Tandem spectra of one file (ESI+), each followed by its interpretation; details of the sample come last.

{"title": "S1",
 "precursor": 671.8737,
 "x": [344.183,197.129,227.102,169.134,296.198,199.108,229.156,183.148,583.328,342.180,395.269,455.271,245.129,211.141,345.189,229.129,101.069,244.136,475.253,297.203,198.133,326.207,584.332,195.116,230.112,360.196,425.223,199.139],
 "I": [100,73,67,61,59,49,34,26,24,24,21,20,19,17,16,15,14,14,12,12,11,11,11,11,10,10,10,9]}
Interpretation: Fragments with one fitting formula: 169.134 C9H17N2O+, 101.069 C4H9N2O+. RT = 5.5 min

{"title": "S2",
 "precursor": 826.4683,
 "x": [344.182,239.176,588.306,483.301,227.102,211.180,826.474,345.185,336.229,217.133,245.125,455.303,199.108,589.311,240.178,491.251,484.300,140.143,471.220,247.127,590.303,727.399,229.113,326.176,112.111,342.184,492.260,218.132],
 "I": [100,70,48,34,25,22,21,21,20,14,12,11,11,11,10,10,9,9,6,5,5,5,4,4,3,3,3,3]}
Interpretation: C42H64N7O10+; most likely C42H63N7O10 as [M+H]+. No structure assigned. Class: Carboxylic acids and derivatives. Confidence 0.81. RT = 5.8 min.
Peak assignments: 140.143 C9H18N+ | 199.108 C9H15N2O3+ | 211.180 C12H23N2O+ | 217.133 C13H17N2O+ | 229.113 C5H17N4O6+ | 239.176 C13H23N2O2+ | 247.127 C10H19N2O5+ | 727.399 C37H55N6O9+ (C5H9NO lost) | 826.474 C42H64N7O10+ (precursor)

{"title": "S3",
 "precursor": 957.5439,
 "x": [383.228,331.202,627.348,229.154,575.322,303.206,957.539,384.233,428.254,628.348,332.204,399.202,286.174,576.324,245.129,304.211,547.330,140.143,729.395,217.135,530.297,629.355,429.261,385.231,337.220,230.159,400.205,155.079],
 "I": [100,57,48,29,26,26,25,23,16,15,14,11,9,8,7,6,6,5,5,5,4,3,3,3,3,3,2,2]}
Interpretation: C51H73N8O10+; most likely C51H72N8O10 as [M+H]+. No structure assigned. Confidence 0.81. RT = 6.0 min.
Peak assignments: 140.143 C9H18N+ | 229.154 C11H21N2O3+ | 303.206 C18H27N2O2+ | 957.539 C51H73N8O10+ (precursor)

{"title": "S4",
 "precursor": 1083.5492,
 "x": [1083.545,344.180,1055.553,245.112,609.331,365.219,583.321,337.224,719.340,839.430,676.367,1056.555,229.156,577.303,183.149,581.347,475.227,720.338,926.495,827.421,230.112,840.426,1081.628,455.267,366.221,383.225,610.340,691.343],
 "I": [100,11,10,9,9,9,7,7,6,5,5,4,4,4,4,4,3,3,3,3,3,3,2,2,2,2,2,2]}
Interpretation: Precursor loses CO to 1055.553. RT = 5.9 min

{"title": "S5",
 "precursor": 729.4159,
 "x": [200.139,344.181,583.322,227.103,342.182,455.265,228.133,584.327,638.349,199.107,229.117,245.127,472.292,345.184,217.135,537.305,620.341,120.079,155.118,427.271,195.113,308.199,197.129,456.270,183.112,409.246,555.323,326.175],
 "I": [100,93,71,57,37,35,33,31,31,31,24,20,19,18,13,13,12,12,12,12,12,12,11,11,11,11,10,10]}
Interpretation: Precursor loses C3H9NO2 to 638.349. RT = 5.8 min

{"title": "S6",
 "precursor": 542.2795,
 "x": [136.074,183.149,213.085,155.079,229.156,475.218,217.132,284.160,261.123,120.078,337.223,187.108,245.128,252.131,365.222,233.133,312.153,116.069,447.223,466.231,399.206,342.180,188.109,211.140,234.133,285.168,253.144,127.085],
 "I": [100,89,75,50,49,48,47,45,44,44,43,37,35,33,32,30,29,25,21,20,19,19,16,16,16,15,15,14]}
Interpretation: Fragments with one fitting formula: 116.069 C5H10NO2+. RT = 5.9 min

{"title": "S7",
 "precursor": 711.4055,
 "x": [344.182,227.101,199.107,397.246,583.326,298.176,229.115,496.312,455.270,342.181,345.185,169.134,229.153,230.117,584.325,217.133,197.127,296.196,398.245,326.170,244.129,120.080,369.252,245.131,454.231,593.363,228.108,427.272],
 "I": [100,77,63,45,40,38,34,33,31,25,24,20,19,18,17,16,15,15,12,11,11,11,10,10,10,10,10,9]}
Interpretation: Fragments with one fitting formula: 169.134 C9H17N2O+, 120.080 C8H10N+. RT = 5.4 min

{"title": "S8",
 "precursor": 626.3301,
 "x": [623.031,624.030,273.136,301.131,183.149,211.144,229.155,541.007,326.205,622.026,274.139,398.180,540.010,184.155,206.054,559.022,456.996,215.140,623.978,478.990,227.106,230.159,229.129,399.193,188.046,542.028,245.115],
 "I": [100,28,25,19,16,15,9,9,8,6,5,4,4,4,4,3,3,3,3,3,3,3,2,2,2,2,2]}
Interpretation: C31H44N7O7+; most likely C31H43N7O7 as [M+H]+. No structure assigned. Much of the strong signal is not assigned to this ion. RT = 5.9 min

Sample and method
Sample origin: Staphylococcus aureus
Instrument: impact
Method: positive polarity, MS2
Medium: CA-MHB
Strain: D592
Time: 5.25 h
Dataset: U01 Untargeted tandem-MS-based metabolomics of multiple Staphylococcus aureus strains
Keywords: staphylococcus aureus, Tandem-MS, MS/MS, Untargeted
